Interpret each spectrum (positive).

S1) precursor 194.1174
58.066	156	C3H8N+
71.952	181
93.070	12
105.070	16
107.049	30	C7H7O+ loss of C4H9NO
111.968	71
112.978	84
129.979	20
130.989	88
133.101	12
135.044	584	C8H7O2+ loss of C3H9N
136.048	18
147.117	63
149.096	13
194.118	999	C11H16NO2+ precursor
Annotation: Likely formula C11H16NO2 ([M]+, ion C11H16NO2+). Retention time: 249 s.
Candidates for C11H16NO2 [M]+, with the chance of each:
- 0.48 (4-carboxyphenyl)methyl-trimethylazanium, C[N+](C)(C)Cc1ccc(C(=O)O)cc1
- 0.03 (3-carboxyphenyl)methyl-trimethylazanium, C[N+](C)(C)Cc1cccc(C(=O)O)c1
- 0.49 none of these

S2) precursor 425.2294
69.033	15	C4H5O+
81.070	25	C6H9+
93.069	29	C7H9+
109.101	106	C8H13+
135.116	20	C10H15+
145.816	18
276.052	25
407.296	29
425.228	999	C24H34NaO5+ precursor
Annotation: Best ion formula, uncertain: C24H34NaO5+. This ion alone may not settle the call. Retention time: 249 s.

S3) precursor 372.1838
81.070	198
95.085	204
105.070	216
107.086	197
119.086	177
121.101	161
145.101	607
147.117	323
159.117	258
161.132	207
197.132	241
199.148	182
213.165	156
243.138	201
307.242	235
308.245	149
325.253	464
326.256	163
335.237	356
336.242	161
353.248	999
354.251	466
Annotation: By mass alone: 161.132 C12H17+, 159.117 C12H15+, 147.117 C11H15+, 145.101 C11H13+, 121.101 C9H13+, 119.086 C9H11+, 107.086 C8H11+, 105.070 C8H9+, 95.085 C7H11+, 81.070 C6H9+. Retention time: 248 s.

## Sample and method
Species: Rattus norvegicus
MS platform: Q Exactive
Preparation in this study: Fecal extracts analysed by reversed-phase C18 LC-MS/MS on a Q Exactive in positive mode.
Setting: normal light-dark cycle
Treatment: prebiotic diet
Material: feces
Study: ONR Primary - Rat - fecal
MassIVE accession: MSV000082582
